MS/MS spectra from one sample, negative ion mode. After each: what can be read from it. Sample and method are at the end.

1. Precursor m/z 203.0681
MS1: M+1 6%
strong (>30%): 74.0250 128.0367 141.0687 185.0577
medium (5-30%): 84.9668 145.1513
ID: Mass differences fit H2O to 185.0577, C2H5NO2 to 128.0367, C5H7NO3 to 74.0250. tR 12.6 min. Energy setting: 53.

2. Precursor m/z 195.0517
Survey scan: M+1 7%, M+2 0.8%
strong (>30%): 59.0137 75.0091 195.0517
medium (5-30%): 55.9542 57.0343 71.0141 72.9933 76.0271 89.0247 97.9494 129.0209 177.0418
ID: [M-H]- of C6H12O7; a weak lead is Gluconic acid, O=C(O)C(O)C(O)C(O)C(O)CO or something close to it. tR 12.5 min. Energy setting: 53.
Possible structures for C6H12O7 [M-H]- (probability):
  0.47 Gluconic acid, O=C(O)C(O)C(O)C(O)C(O)CO
  0.06 6-(hydroxymethyl)oxane-2,2,3,4,5-pentol, OCC1OC(O)(O)C(O)C(O)C1O
  0.05 2-[(1R)-1,2-dihydroxyethoxy]-3,4-dihydroxybutanoic acid, O=C(O)C(OC(O)CO)C(O)CO
  0.04 2-hydroperoxy-6-(hydroxymethyl)oxane-3,4,5-triol, OCC1OC(OO)C(O)C(O)C1O
  0.38 none of these
Annotated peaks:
  57.0343: C3H5O-
  59.0137: C2H3O2-
  71.0141: C3H3O2-
  72.9933: C2HO3-
  75.0091: C2H3O3-
  89.0247: C3H5O3-
  177.0418: C6H9O6-
  195.0517: precursor

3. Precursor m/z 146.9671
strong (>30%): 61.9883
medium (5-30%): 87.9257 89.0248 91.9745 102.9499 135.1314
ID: Likely inorganic or metal-containing ion. This scan alone may not settle the call. The spectrum may be mixed. tR 12.4 min. Energy setting: 53.

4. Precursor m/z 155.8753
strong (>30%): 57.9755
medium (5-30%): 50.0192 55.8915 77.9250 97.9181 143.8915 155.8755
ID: Likely inorganic or metal-containing ion. tR 12.4 min. Energy setting: 53.

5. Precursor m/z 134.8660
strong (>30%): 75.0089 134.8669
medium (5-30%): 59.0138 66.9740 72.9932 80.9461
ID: Not annotated. The spectrum may be mixed. tR 12.4 min. Energy setting: 53.

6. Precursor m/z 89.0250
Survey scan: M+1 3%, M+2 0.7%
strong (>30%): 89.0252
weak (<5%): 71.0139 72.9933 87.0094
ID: Ion C3H5O3-, likely [M-H]- of C3H6O3; structure open. tR 12.4 min. Energy setting: 53.
Possible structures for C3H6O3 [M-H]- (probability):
  0.17 Lactic acid, CC(O)C(=O)O
  0.08 1,1-dihydroxypropan-2-one, CC(=O)C(O)O
  0.06 Dihydroxyacetone, O=C(CO)CO
  0.05 prop-2-ene-1,1,2-triol, C=C(O)C(O)O
  0.04 3,3-dihydroxypropanal, O=CCC(O)O
  0.60 none of these
Annotated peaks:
  71.0139: C3H3O2-
  72.9933: C2HO3-
  89.0252: precursor

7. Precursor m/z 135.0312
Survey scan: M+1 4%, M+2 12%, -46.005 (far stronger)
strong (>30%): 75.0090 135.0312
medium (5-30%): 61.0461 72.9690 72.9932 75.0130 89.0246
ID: Best ion formula, uncertain: C5H3N4O-. This spectrum alone may not be enough to confirm it. Some main peaks are unassigned, so the spectrum may be mixed. tR 12.5 min. Energy setting: 53.

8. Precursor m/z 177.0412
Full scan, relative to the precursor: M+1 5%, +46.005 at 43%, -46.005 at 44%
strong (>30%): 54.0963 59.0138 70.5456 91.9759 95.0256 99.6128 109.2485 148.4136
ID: Best ion formula, uncertain: C7H5N4O2-. Some main peaks are unassigned, so the spectrum may be mixed. tR 12.4 min. Energy setting: 53.

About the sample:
Organism or sample type: Rattus norvegicus
Mass spectrometer: Thermo Q Exactive Orbitrap
Sample metadata: material: serum; treatment: vehicle (saline); time: 3 weeks treatment; health: chronic social isolation (depression model); chromatography: HILIC; SeQuant ZIC-HILIC (150 x 2.1mm,5um)
Title: Potential serum metabolite markers and predictive features of depressive-like behavior and effective fluoxetine treatment in chronically socially isolated rats
